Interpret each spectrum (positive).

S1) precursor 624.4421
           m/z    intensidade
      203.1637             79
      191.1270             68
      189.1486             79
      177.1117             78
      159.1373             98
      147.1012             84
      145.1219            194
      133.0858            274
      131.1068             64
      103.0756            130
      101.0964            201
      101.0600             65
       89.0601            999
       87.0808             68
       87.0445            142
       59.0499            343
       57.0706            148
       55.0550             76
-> Small ions: 133.0858 C6H13O3+, 131.1068 C7H15O2+, 103.0756 C5H11O2+, 101.0964 C6H13O+, 101.0600 C5H9O2+, 89.0601 C4H9O2+, 87.0808 C5H11O+, 87.0445 C4H7O2+. No formula scored well. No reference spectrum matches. RT 2.1 min.

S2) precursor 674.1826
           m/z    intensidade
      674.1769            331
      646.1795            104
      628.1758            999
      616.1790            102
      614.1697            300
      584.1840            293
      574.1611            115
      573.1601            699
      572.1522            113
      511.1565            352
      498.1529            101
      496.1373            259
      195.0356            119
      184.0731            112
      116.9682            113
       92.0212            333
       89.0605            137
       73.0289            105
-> Precursor loses C6H8O6 to 498.1529. Small ions: 89.0605 C4H9O2+, 73.0289 C3H5O2+. No formula scored well. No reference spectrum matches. RT 4.5 min.

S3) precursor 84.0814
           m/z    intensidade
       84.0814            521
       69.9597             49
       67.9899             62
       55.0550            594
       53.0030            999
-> Tentative composition C5H10N+. RT 1.5 min.

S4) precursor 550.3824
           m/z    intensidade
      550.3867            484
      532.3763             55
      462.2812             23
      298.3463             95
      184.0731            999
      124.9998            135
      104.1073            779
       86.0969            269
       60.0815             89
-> Small ions: 104.1073 C5H14NO+, 86.0969 C5H12N+. No formula scored well. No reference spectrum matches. RT 5.1 min.

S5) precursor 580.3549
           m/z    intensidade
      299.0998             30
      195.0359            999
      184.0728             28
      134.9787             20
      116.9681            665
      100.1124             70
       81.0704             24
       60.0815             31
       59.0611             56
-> Small ions: 100.1124 C6H14N+, 59.0611 C2H7N2+. No formula scored well. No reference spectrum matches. RT 5.4 min.

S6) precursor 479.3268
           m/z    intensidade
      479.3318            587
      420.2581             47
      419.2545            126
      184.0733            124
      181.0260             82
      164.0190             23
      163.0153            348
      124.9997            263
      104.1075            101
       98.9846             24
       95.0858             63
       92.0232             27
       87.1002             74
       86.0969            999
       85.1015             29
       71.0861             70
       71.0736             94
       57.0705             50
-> Small ions: 104.1075 C5H14NO+, 95.0858 C7H11+, 86.0969 C5H12N+, 71.0861 C5H11+. No formula scored well. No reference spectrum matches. RT 3.9 min.

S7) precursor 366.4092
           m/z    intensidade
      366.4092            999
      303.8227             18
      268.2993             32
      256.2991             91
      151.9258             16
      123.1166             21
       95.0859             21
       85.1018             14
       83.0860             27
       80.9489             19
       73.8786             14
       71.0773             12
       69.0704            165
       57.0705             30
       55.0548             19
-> Tentative composition C25H52N+. Confidence 0.86. RT 5.5 min.
Peaks:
- 55.0548 = C4H7+
- 57.0705 = C4H9+
- 69.0704 = C5H9+
- 83.0860 = C6H11+
- 85.1018 = C6H13+
- 95.0859 = C7H11+
- 123.1166 = C9H15+
- 366.4092 = precursor

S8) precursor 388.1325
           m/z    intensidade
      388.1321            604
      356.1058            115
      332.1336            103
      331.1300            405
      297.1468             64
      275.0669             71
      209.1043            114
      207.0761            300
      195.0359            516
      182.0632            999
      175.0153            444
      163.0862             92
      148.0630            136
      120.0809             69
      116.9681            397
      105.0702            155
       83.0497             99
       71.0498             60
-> Tentative composition C19H22N3O4S+. Confidence 0.55. RT 2.1 min.
Peaks:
- 71.0498 = C4H7O+
- 83.0497 = C5H7O+
- 105.0702 = C8H9+
- 120.0809 = C8H10N+
- 148.0630 = C8H8N2O+•
- 163.0862 = C9H11N2O+
- 182.0632 = C9H12NOS+
- 195.0359 = C9H9NO2S+•
- 207.0761 = C10H11N2O3+
- 209.1043 = C11H15NO3+•
- 388.1321 = precursor

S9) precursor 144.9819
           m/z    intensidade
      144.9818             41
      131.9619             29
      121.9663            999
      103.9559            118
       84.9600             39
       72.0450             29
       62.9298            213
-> Likely inorganic or metal-containing ion. Confidence 0.80. RT 3.4 min.

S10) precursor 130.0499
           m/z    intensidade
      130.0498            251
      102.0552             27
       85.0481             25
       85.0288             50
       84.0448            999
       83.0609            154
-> Ion C5H8NO3+, likely [M+H]+ of C5H7NO3; structure open. Confidence 0.83. RT 1.6 min.
Peaks:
- 84.0448 = C4H6NO+ loss of CH2O2
- 85.0288 = C4H5O2+ loss of CH3NO
- 130.0498 = precursor
Ranked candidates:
- Pyroglutamic acid, O=C1CCC(C(=O)O)N1 as [M+H]+ 0.36
- 3,4-dihydro-2H-1,4-oxazine-3-carboxylic acid, O=C(O)C1COC=CN1 as [M+H]+ 0.06
- 4-hydroxy-2,3-dihydro-1H-pyrrole-2-carboxylic acid, O=C(O)C1CC(O)=CN1 as [M+H]+ 0.05
- glutamic acid, NC(CCC(=O)O)C(=O)O as [M+H-H2O]+ 0.05
- other 0.48

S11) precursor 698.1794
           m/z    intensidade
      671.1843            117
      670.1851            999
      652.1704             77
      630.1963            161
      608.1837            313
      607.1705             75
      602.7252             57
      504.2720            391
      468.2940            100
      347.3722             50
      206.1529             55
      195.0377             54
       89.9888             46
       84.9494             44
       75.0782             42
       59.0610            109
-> Precursor loses CO to 670.1851. Small ions: 59.0610 C2H7N2+. No formula scored well. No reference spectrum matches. RT 4.7 min.

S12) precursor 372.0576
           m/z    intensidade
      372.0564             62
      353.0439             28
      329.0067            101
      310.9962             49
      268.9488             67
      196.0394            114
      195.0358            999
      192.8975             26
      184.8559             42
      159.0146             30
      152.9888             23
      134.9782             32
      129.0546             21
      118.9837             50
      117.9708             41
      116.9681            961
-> Ranked ion formulas (unconfirmed): C16H16FKN3O2S+ (score 0.50, explains 62%). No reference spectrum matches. RT 4.9 min.

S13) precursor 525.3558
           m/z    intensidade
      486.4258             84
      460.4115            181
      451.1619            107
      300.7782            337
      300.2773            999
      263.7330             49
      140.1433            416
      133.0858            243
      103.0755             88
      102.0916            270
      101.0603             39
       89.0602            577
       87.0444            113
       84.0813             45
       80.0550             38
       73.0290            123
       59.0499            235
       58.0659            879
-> Small ions: 140.1433 C9H18N+, 133.0858 C6H13O3+, 103.0755 C5H11O2+, 102.0916 C5H12NO+, 89.0602 C4H9O2+, 87.0444 C4H7O2+, 73.0290 C3H5O2+. No formula scored well. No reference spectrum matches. RT 1.8 min.

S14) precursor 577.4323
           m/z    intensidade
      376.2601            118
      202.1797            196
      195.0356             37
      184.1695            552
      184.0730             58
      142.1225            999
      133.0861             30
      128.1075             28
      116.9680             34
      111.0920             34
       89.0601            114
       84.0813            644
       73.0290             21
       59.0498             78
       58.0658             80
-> Small ions: 142.1225 C8H16NO+, 89.0601 C4H9O2+, 84.0813 C5H10N+, 59.0498 C3H7O+. No formula scored well. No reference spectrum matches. RT 2.1 min.

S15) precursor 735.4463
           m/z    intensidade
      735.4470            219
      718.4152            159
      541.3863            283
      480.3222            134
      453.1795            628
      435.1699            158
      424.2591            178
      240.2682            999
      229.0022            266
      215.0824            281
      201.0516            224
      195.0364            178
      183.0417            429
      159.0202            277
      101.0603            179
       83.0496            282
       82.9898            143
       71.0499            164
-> Small ions: 101.0603 C5H9O2+, 83.0496 C5H7O+, 71.0499 C4H7O+. No formula scored well. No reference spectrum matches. RT 5.8 min.

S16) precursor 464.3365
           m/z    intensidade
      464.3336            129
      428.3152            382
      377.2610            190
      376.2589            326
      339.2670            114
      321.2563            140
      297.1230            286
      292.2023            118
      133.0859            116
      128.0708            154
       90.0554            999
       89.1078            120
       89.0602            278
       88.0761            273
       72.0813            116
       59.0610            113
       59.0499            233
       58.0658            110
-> [M+H]+ of C27H45NO5; a weak lead is Alanine conjugated chenodeoxycholic acid, CC(NC(=O)CCC(C)C1CCC2C3C(O)CC4CC(O)CCC4(C)C3CCC12C)C(=O)O or something close to it. Confidence 0.58. RT 2.0 min.
Peaks:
- 58.0658 = C3H8N+
- 59.0499 = C3H7O+
- 72.0813 = C4H10N+
- 88.0761 = C4H10NO+
- 90.0554 = C3H8NO2+
- 128.0708 = C6H10NO2+
- 464.3336 = precursor

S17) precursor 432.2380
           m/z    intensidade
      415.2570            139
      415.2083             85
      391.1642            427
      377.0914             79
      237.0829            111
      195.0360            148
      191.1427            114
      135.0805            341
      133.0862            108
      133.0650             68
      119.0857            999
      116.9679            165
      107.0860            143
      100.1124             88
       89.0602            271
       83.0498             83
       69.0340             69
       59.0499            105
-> Tentative composition C24H34NO6+. Confidence 0.79. RT 2.4 min.
Peaks:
- 59.0499 = C3H7O+
- 69.0340 = C4H5O+
- 83.0498 = C5H7O+
- 100.1124 = C6H14N+
- 107.0860 = C8H11+
- 119.0857 = C9H11+
- 133.0650 = C9H9O+
- 135.0805 = C9H11O+
- 191.1427 = C13H19O+

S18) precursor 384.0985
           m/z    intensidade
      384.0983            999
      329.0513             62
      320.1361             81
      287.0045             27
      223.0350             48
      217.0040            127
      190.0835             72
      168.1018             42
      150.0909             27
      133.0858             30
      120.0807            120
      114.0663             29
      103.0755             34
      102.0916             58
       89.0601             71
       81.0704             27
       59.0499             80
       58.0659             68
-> [M+Na]+ of C17H19N3O4S; best candidate, uncertain: Omeprazole sulfone, COc1ccc2nc(S(=O)(=O)Cc3ncc(C)c(OC)c3C)[nH]c2c1. Confidence 0.56. RT 1.8 min.
Peaks:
- 58.0659 = C3H8N+
- 59.0499 = C3H7O+
- 81.0704 = C6H9+
- 102.0916 = C5H12NO+
- 103.0755 = C5H11O2+
- 114.0663 = C4H8N3O+
- 120.0807 = C8H10N+
- 150.0909 = C9H12NO+
- 168.1018 = C9H14NO2+
- 217.0040 = C8H6N2NaO2S+
- 223.0350 = C10H6N3NaO2+•
- 384.0983 = precursor
Ranked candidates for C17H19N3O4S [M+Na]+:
- Omeprazole sulfone, COc1ccc2nc(S(=O)(=O)Cc3ncc(C)c(OC)c3C)[nH]c2c1 0.56
- other 0.44

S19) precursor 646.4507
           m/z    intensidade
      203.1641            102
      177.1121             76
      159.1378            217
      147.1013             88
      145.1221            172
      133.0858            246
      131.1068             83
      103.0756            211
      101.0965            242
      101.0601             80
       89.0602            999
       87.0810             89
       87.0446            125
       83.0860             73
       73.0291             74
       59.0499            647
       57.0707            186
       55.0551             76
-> Small ions: 133.0858 C6H13O3+, 131.1068 C7H15O2+, 103.0756 C5H11O2+, 101.0965 C6H13O+, 101.0601 C5H9O2+, 89.0602 C4H9O2+, 87.0810 C5H11O+, 87.0446 C4H7O2+, 83.0860 C6H11+, 73.0291 C3H5O2+. No formula scored well. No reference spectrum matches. RT 2.1 min.

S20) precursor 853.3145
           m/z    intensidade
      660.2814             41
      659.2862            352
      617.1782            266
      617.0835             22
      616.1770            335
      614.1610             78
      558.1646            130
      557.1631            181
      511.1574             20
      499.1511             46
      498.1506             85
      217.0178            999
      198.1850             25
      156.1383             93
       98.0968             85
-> Small ions: 156.1383 C9H18NO+, 98.0968 C6H12N+. No formula scored well. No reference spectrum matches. RT 4.2 min.

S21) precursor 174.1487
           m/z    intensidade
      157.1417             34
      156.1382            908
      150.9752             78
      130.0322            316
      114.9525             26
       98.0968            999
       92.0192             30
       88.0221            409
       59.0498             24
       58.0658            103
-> Composition C9H20NO2+; not identified further. Confidence 1.00. RT 1.2 min.
Peaks:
- 58.0658 = C3H8N+
- 98.0968 = C6H12N+ loss of C3H8O2
- 156.1382 = C9H18NO+ loss of H2O
Ranked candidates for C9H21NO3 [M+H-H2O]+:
- Triisopropanolamine, CC(O)CN(CC(C)O)CC(C)O 0.30
- other 0.70

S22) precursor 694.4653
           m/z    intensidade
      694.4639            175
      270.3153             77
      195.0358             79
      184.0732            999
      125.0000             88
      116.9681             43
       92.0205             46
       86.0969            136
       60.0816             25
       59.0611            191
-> Probably PC 27:1;O2, C35H69NO10P, as [M]+. Confidence 0.90. RT 5.3 min.
Peaks:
- 86.0969 = C5H12N+
- 125.0000 = C2H6O4P+
- 184.0732 = C5H15NO4P+
- 270.3153 = C18H40N+
- 694.4639 = precursor

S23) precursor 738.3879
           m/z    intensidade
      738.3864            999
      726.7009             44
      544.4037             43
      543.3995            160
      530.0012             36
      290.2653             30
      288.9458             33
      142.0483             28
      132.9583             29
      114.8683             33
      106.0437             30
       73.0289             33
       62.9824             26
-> Tentative composition C42H57KN3O6+. This ion alone may not settle the call. RT 5.7 min.

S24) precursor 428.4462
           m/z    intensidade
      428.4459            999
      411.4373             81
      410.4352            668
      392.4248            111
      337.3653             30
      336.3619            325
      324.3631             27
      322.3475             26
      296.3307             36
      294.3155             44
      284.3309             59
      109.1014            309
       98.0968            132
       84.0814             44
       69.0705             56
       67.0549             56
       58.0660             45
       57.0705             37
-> Ion C27H58NO2+, likely [M+H]+ of C27H57NO2; structure open. RT 5.2 min.

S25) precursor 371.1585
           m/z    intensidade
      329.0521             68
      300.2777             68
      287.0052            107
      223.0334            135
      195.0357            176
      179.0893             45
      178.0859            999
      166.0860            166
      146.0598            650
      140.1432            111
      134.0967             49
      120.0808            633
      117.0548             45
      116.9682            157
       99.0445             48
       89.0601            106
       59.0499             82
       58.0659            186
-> [M+H]+ of C20H22N2O5; probably COC(=O)NC(Cc1ccccc1)C(=O)NC(Cc1ccccc1)C(=O)O or a near isomer. Likely class: Carboxylic acids and derivatives. Confidence 0.75. RT 1.8 min.
Peaks:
- 58.0659 = C3H8N+
- 59.0499 = C3H7O+
- 99.0445 = C5H7O2+
- 117.0548 = C5H9O3+
- 120.0808 = C8H10N+
- 134.0967 = C9H12N+
- 146.0598 = C9H8NO+
- 166.0860 = C9H12NO2+
- 178.0859 = C10H12NO2+
Ranked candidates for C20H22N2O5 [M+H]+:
- COC(=O)NC(Cc1ccccc1)C(=O)NC(Cc1ccccc1)C(=O)O 0.75
- other 0.25

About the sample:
Organism: Homo sapiens
Mass spectrometer: Q-Exactive MS
Study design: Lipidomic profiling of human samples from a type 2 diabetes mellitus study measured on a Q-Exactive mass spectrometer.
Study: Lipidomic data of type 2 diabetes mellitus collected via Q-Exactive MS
Keywords: metabolomics
